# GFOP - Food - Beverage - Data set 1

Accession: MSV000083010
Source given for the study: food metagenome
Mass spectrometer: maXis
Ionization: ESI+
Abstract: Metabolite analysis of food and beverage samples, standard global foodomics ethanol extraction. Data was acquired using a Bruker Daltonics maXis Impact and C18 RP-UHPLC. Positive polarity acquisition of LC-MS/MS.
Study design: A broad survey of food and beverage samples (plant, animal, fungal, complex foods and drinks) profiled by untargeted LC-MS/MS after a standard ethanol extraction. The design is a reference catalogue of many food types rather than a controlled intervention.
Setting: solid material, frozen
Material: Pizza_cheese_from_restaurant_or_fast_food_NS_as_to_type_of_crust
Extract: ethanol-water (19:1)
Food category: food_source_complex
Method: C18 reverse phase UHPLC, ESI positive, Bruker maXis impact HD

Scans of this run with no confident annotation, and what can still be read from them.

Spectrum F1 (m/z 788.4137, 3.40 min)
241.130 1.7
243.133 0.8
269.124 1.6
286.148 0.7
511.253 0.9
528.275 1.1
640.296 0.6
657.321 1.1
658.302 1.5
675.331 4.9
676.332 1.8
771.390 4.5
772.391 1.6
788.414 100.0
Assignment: Precursor loses NH3 to 771.390. Fragments: 771.390 C33H55N8O13+, 241.130 C10H17N4O3+. Ion formula probably C33H58N9O13+. (p = 0.59)

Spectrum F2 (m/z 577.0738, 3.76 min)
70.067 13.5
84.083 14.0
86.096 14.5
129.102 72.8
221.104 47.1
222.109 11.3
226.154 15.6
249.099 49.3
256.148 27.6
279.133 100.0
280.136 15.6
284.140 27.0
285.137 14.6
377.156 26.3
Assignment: By mass alone: 86.096 C5H12N+.

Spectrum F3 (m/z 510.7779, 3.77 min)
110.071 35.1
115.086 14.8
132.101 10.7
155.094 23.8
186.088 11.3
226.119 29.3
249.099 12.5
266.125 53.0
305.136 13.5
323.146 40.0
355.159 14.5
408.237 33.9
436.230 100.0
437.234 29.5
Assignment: By mass alone: 115.086 C5H11N2O+, 110.071 C5H8N3+.

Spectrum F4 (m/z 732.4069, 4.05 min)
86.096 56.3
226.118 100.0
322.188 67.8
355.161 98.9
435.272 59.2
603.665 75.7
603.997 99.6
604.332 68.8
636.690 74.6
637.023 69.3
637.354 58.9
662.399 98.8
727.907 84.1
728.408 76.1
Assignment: By mass alone: 86.096 C5H12N+.

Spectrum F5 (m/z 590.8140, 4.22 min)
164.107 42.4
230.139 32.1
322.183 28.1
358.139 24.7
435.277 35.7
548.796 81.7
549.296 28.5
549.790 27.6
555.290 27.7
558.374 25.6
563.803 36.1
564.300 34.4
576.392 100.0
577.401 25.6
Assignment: Precursor loses HCN to 563.803.

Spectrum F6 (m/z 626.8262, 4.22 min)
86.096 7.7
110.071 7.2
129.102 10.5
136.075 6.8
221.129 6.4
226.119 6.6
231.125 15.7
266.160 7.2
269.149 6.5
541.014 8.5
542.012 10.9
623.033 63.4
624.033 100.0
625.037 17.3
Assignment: By mass alone: 110.071 C5H8N3+, 86.096 C5H12N+.

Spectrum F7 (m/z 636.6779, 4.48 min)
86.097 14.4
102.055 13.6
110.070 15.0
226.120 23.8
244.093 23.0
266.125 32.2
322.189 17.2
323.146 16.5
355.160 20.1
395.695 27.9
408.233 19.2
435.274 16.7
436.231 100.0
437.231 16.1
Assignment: By mass alone: 102.055 C4H8NO2+, 86.097 C5H12N+.

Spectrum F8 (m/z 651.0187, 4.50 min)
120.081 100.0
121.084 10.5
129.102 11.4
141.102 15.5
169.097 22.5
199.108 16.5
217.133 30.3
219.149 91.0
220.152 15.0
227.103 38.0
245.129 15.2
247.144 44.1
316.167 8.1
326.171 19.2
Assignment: By mass alone: 120.081 C8H10N+.
